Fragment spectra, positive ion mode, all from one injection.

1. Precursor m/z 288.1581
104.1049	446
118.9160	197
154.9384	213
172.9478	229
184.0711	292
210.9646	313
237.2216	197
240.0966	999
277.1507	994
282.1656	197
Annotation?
Best ion formula, uncertain: C17H22NO3+. Much of the strong signal is not assigned to this ion. RT = 7.4 min

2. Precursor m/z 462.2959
155.0078	25	C3H8O5P+
161.1302	20	C12H17+
247.2383	29	C18H31+
290.2823	238	C20H36N+
291.2901	59
308.2907	95	C20H38NO+
309.2932	32
388.2604	38	C20H39NO4P+ loss of C3H6O2
444.2845	78	C23H43NO5P+ loss of H2O
462.2960	999	C23H45NO6P+ precursor
What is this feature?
Probably LPE O-18:3, C23H44NO6P, as [M+H]+. RT = 7.5 min

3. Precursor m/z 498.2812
88.0386	94	C3H6NO2+
104.1056	140	C5H14NO+
106.0474	95	C3H8NO3+
184.0715	999	C5H15NO4P+
313.2710	743	C19H37O3+
314.2763	153
393.2384	143	C19H38O6P+
480.2687	129	C22H43NO8P+ loss of H2O
496.3389	846
498.2815	292	C22H45NO9P+ precursor
Annotation?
Tentatively the lipid LPS 16:0 (C22H44NO9P, [M+H]+). RT = 7.5 min

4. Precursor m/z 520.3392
104.1054	158	C5H14NO+
124.9988	46	C2H6O4P+
146.9795	54
184.0710	481	C5H15NO4P+
185.0760	45
313.2735	47	C19H37O3+
459.2446	44
502.3212	38	C26H49NO6P+ loss of H2O
518.3199	332
520.3383	999	C26H51NO7P+ precursor
What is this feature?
Tentatively the lipid LPC 18:2 (C26H50NO7P, [M+H]+). RT = 7.4 min

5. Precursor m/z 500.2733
337.2706	108
361.2714	337
362.2701	108
457.2317	519	C21H39NaO7P+ loss of C2H5N
458.2347	139
473.1962	197
484.2827	124
497.2642	103
497.7678	110
500.2740	999	C23H44NNaO7P+ precursor
Identity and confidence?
Likely formula C23H44NO7P ([M+Na]+, ion C23H44NNaO7P+). Likely class: Glycerophospholipids. RT = 7.2 min

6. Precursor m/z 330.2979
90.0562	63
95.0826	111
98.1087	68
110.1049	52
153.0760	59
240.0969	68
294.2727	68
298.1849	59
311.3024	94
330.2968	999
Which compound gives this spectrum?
Best ion formula, uncertain: C19H40NO3+. A better scan would help confirm this. RT = 7.2 min

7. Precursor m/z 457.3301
121.0994	224	C9H13+
149.0936	244	C10H13O+
161.1291	249
189.1612	238	C14H21+
314.2759	219
393.3172	224
411.3256	552	C28H43O2+ loss of CH2O2
439.3248	366
439.3563	565
457.3308	999	C29H45O4+ precursor
Annotation?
Ion formula C29H45O4+; adduct and structure open. A better scan would help confirm this. RT = 7.2 min

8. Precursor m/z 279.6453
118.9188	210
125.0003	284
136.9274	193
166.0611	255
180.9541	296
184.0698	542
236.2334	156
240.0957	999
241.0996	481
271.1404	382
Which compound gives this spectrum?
Formula: undetermined. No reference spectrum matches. RT = 7.2 min

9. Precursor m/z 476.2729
136.9323	46
313.2730	198	C19H37O3+
415.2240	63
433.2311	508	C19H39NaO7P+ loss of C2H5N
434.2283	78	C18H38NNaO7P+ loss of C3H6
442.7421	54
449.1937	45
473.2649	82
473.7705	90
476.2734	999	C21H44NNaO7P+ precursor
Best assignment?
Probably LPE 16:0, C21H44NO7P, as [M+Na]+. RT = 7.5 min

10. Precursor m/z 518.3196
86.0963	104	C5H12N+
104.1055	86	C5H14NO+
146.9804	375	C2H5NaO4P+
184.0716	287
313.2726	365	C19H37O3+
314.2750	79
459.2466	254	C21H41NaO7P+ loss of C3H9N
460.2522	84
515.3113	73
518.3217	999
Annotation?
Tentatively the lipid LPC 16:0 (C24H50NO7P, [M+Na]+). RT = 7.4 min

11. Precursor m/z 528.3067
173.0213	37
184.0714	123	C5H15NO4P+
216.0623	83
337.2616	40
356.2961	52
387.2848	511	C25H39O3+
388.2919	96	C21H43NO3P+
449.1977	46
510.3012	154
528.3054	999	C27H47NO7P+ precursor
What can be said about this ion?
Best ion formula, uncertain: C27H47NO7P+. Likely class: Glycerophospholipids. RT = 7.5 min

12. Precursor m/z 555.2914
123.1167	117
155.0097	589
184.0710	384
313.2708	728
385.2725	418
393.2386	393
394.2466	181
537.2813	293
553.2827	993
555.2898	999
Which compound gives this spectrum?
Mass differences fit H2O to 537.2813, C6H10O5 to 393.2386. Small ions: 123.1167 C9H15+. Formula: undetermined. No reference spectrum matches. RT = 7.5 min

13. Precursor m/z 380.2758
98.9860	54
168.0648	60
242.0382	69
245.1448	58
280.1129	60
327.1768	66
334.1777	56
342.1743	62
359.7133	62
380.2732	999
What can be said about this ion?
Ion formula C20H39NNaO4+; adduct and structure open. This ion alone may not settle the call. RT = 7.3 min

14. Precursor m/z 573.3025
155.0081	85	C3H8O5P+
184.0706	172
239.2359	44	C16H31O+
261.0386	30
313.2714	999	C19H37O3+
314.2751	209
387.2858	59
555.2903	192	C25H48O11P+ loss of H2O
556.2943	63
570.3463	60
Identity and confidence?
Probably LPI 16:0, C25H49O12P, as [M+H]+. RT = 7.5 min

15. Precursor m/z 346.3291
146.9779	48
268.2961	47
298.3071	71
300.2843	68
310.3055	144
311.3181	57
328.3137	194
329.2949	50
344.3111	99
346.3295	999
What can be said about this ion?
Best ion formula, uncertain: C20H44NO3+. RT = 7.5 min

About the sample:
Source: Mus musculus
Mass spectrometer: maXis
Strain: C57Bl/6
Antibiotics: none
Health: NASH,lean, adenomas
Time: 11 months
Treatment: normal chow diet
Genotype: wild type
Method: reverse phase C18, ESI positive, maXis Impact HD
Material: feces
Extract: ethanol-water (9:1)
Study: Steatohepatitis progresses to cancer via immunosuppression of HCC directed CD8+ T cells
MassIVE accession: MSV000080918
